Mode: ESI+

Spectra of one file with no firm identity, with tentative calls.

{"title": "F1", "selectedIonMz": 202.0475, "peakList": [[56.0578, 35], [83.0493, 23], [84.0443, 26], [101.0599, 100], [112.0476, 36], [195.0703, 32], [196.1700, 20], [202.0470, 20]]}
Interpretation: Low-mass fragments fit 84.0443 C4H6NO+, 83.0493 C5H7O+. Possible markers: 84.0443 (glutamate or glutamine fragment).

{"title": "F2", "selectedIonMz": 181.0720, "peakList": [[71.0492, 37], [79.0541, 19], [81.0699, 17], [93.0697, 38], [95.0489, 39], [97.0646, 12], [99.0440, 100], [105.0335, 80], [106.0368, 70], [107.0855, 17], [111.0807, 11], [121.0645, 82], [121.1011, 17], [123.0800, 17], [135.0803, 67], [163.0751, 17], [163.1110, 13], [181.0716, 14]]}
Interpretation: Ion formula probably C7H9N4O2+.

{"title": "F3", "selectedIonMz": 310.1757, "peakList": [[56.9281, 10], [84.0444, 20, "C4H6NO+"], [91.0540, 11, "C7H7+"], [129.0658, 13, "C5H9N2O2+ (C10H15NO2 lost)"], [130.0498, 100, "C5H8NO3+ (C10H16N2O lost)"], [147.0755, 11, "C5H11N2O3+ (C10H13NO lost)"], [196.0912, 17], [265.1183, 23, "C13H17N2O4+ (C2H7N lost)"]]}
Interpretation: C15H24N3O4+; most likely C15H20N2O4 as [M+NH4]+. No structure assigned. Confidence 0.79.
Possible structures for C15H20N2O4 [M+NH4]+ (probability): Phenyl-butyryl-glutamine, NC(=O)CCC(NC(=O)CCCc1ccccc1)C(=O)O, p=0.14 | not listed, p=0.86

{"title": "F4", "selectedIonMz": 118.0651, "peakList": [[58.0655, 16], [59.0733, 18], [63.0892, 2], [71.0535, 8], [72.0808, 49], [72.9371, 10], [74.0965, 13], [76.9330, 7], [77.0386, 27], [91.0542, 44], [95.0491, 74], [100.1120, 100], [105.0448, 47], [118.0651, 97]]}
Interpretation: Composition C8H8N+; not identified further. Some main peaks are unassigned, so the spectrum may be mixed.

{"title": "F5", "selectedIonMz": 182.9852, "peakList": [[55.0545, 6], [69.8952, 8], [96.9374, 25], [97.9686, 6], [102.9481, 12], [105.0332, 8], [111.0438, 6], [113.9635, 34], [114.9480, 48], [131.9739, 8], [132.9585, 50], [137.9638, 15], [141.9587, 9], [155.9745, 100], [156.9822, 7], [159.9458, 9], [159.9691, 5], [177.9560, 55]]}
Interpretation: Likely inorganic or metal-containing ion. Confidence 0.80.

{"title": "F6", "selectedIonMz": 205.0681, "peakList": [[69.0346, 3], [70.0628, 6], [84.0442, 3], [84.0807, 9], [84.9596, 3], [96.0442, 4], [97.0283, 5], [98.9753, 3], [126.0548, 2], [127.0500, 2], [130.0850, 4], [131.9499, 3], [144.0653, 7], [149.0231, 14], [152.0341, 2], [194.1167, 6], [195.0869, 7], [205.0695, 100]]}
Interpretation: Low-mass fragments fit 127.0500 C5H7N2O2+, 126.0548 C6H8NO2+, 96.0442 C5H6NO+, 84.0807 C5H10N+, 84.0442 C4H6NO+. Possible markers: 84.0807 (lysine or pipecolate immonium), 84.0442 (glutamate or glutamine fragment).

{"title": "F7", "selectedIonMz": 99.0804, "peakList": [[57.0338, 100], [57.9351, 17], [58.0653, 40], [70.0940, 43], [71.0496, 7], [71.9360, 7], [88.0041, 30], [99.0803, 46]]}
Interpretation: Composition C6H11O+; not identified further.

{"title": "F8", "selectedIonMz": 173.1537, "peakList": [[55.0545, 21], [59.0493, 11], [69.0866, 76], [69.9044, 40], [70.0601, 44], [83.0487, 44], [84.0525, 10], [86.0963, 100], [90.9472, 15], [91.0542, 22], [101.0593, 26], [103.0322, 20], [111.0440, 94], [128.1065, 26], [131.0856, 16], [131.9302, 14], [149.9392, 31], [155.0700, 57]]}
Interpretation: Low-mass fragments fit 59.0493 C3H7O+, 55.0545 C4H7+.

{"title": "F9", "selectedIonMz": 190.0500, "peakList": [[89.0384, 5, "C7H5+ (C3H3NO3 lost)"], [116.0494, 15, "C8H6N+ (C2H2O3 lost)"], [144.0443, 3], [162.0547, 100, "C9H8NO2+ (CO lost)"]]}
Interpretation: Likely Kynurenic acid, O=C(O)c1cc(=O)c2ccccc2[nH]1 (C10H7NO3, [M+H]+). Class: Quinolines and derivatives. Confidence 0.78.
Possible structures for C10H7NO3 [M+H]+ (probability): Kynurenic acid, O=C(O)c1cc(=O)c2ccccc2[nH]1, p=0.78 | 8-hydroxy-2-quinolinecarboxylic acid, O=C(O)c1ccc2cccc(O)c2n1, p=0.05 | not listed, p=0.17

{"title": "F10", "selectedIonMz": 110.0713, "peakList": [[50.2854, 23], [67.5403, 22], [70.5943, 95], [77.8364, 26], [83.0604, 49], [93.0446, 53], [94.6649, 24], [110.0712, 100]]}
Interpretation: C5H8N3+; most likely C5H7N3 as [M+H]+. No structure assigned.

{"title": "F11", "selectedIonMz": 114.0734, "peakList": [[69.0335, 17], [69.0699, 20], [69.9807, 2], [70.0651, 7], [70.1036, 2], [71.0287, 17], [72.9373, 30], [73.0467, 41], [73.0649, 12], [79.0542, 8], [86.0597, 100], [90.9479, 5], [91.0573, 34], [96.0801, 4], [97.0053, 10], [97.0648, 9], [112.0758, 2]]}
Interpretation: Unknown.

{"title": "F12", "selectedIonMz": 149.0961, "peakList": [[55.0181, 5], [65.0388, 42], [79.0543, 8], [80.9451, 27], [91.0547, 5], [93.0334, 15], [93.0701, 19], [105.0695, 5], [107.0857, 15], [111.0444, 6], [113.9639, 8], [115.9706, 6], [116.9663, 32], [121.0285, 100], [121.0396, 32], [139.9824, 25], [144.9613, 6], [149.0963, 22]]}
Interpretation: Ion formula probably C10H13O+.

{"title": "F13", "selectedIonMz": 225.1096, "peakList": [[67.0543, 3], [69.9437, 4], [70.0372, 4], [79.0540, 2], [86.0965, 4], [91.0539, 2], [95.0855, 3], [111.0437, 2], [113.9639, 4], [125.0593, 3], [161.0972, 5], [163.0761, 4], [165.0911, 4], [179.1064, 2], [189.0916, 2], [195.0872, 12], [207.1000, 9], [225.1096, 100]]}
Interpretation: Losses from the precursor: H2O to 207.1000. Low-mass fragments fit 95.0855 C7H11+, 86.0965 C5H12N+, 67.0543 C5H7+. Possible markers: 86.0965 (leucine or isoleucine immonium).

{"title": "F14", "selectedIonMz": 169.0859, "peakList": [[71.0492, 12, "C4H7O+ (C5H6O2 lost)"], [79.0544, 5, "C6H7+ (C3H6O3 lost)"], [81.0699, 18, "C6H9+ (C3H4O3 lost)"], [85.0284, 7, "C4H5O2+ (C5H8O lost)"], [85.0648, 12, "C5H9O+ (C4H4O2 lost)"], [95.0854, 6, "C7H11+ (C2H2O3 lost)"], [99.0442, 20, "C5H7O2+ (C4H6O lost)"], [105.0696, 4], [109.0649, 24, "C7H9O+ (C2H4O2 lost)"], [109.1011, 9], [111.0438, 9, "C6H7O2+ (C3H6O lost)"], [111.0805, 10, "C7H11O+ (C2H2O2 lost)"], [123.0804, 22, "C8H11O+ (CH2O2 lost)"], [127.0754, 100, "C7H11O2+ (C2H2O lost)"], [128.9506, 3], [141.0911, 21, "C8H13O2+ (CO lost)"], [151.0756, 22, "C9H11O2+ (H2O lost)"], [169.0859, 54, "C9H13O3+ precursor"]]}
Interpretation: Ion formula probably C9H13O3+. This spectrum alone may not be enough to confirm it. Confidence 0.73.
Possible structures for C9H12O3 [M+H]+ (probability): 3-methyl-4,7-dioxooct-2-enal, CC(=O)CCC(=O)C(C)=CC=O, p=0.04 | 3-acetyl-4-methylhex-3-ene-2,5-dione, CC(=O)C(C)=C(C(C)=O)C(C)=O, p=0.03 | 4-acetylhept-3-ene-2,6-dione, CC(=O)C=C(CC(C)=O)C(C)=O, p=0.03 | CC(=O)C1=C(C)OC2OCCC12, p=0.03 | not listed, p=0.87

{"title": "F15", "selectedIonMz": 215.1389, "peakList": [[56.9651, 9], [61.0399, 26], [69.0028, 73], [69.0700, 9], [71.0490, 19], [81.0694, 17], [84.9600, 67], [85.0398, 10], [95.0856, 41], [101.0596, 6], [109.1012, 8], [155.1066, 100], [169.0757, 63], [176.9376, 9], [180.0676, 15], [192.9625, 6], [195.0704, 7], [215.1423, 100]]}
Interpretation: Low-mass fragments fit 155.1066 C9H15O2+, 109.1012 C8H13+, 101.0596 C5H9O2+, 95.0856 C7H11+, 85.0398 C3H5N2O+, 81.0694 C6H9+, 71.0490 C4H7O+, 69.0700 C5H9+.
